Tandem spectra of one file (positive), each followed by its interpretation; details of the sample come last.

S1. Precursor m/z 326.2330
strong (>30%): 223.062 215.180 [C16H23+ (C2H9NO4 lost)] 147.117 [C11H15+ (C7H17NO4 lost)] 135.117 [C10H15+ (C8H17NO4 lost)] 95.086 [C7H11+] 81.071 [C6H9+] 76.040 [C2H6NO2+]
medium (5-30%): 251.781 233.191 [C16H25O+ (C2H7NO3 lost)] 223.073 206.764 149.133 [C11H17+ (C7H15NO4 lost)] 136.078 133.102 [C10H13+ (C8H19NO4 lost)] 121.102 [C9H13+] 109.102 [C8H13+] 93.070 [C7H9+] 71.050 [C4H7O+] 67.055 [C5H7+]
Interpretation: Likely formula C18H31NO4 ([M+H]+, ion C18H32NO4+). Likely class: Carboxylic acids and derivatives.

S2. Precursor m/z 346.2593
strong (>30%): 76.040 [C2H6NO2+]
medium (5-30%): 242.764 121.102 [C9H13+] 88.902 84.931 71.926
Interpretation: Best ion formula, uncertain: C18H36NO5+.

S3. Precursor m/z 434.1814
strong (>30%): 147.065 [C6H11O4+] 119.049 [C8H7O+] 105.070 [C8H9+] 69.034 [C4H5O+]
medium (5-30%): 374.231 219.894 190.989 177.220 80.949
Interpretation: Best ion formula, uncertain: C22H28NO8+. Another ion of the same compound would help confirm this.

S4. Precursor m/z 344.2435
strong (>30%): 251.201 [C16H27O2+ (C2H7NO3 lost)] 223.066 109.102 [C8H13+] 95.086 [C7H11+] 81.071 [C6H9+] 76.040 [C2H6NO2+]
medium (5-30%): 332.308 328.101 233.190 [C16H25O+ (C2H9NO4 lost)] 224.816 223.053 210.823 188.080 183.073 125.838 121.101 [C9H13+] 67.055 [C5H7+] 65.979
Interpretation: Likely formula C18H33NO5 ([M+H]+, ion C18H34NO5+). Likely class: Carboxylic acids and derivatives.
Structure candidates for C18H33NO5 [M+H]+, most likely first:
  7% O=C(O)CNC(=O)CCCCCCCCC(=O)CCCCCCO (in silico)
  6% 16-(carboxymethylamino)-16-oxohexadecanoic acid, O=C(O)CCCCCCCCCCCCCCC(=O)NCC(=O)O (in silico)
  87% not listed

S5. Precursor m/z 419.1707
strong (>30%): 119.050 [C8H7O+]
medium (5-30%): 228.976 195.022 151.838 147.159 94.085 83.087
Interpretation: Best ion formula, uncertain: C22H27O8+.
Structure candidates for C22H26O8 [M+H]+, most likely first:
  14% Cc1ccc(C(=O)Oc2ccc(CCOC3OC(CO)C(O)C(O)C3O)cc2)cc1
  4% Cc1cccc(C(=O)Oc2ccc(CCOC3OC(CO)C(O)C(O)C3O)cc2)c1
  3% Cc1ccccc1C(=O)Oc1ccc(CCOC2OC(CO)C(O)C(O)C2O)cc1
  79% not listed

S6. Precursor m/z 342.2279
strong (>30%): 249.185 [C16H25O2+ (C2H7NO3 lost)] 223.064 193.159 [C13H21O+ (C5H11NO4 lost)] 189.112 [C9H17O4+ (C9H15NO lost)] 182.118 [C10H16NO2+ (C8H16O3 lost)] 125.096 [C8H13O+] 95.086 [C7H11+] 81.071 [C6H9+] 76.040 [C2H6NO2+]
medium (5-30%): 223.075 175.148 [C13H19+ (C5H13NO5 lost)] 171.102 [C9H15O3+ (C9H17NO2 lost)] 165.092 [C10H13O2+ (C8H19NO3 lost)] 160.016 123.081 [C8H11O+] 109.102 [C8H13+] 107.086 [C8H11+] 97.102 [C7H13+] 83.086 [C6H11+]
Interpretation: Tentatively the lipid FA 16:2;O2 amide of glycine (C18H31NO5, [M+H]+).

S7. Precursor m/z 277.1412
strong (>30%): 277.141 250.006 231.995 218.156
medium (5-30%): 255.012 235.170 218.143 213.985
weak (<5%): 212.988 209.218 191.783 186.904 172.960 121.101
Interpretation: The ion is C14H22NaO4+. Another ion of the same compound would help confirm this. Some main peaks are unassigned, so the spectrum may be mixed.

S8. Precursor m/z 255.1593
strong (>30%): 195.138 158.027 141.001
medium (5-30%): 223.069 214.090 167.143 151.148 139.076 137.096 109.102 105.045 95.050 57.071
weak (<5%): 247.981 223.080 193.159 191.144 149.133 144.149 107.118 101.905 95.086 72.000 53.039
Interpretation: Likely formula C14H22O4 ([M+H]+, ion C14H23O4+). Some main peaks are unassigned, so the spectrum may be mixed.
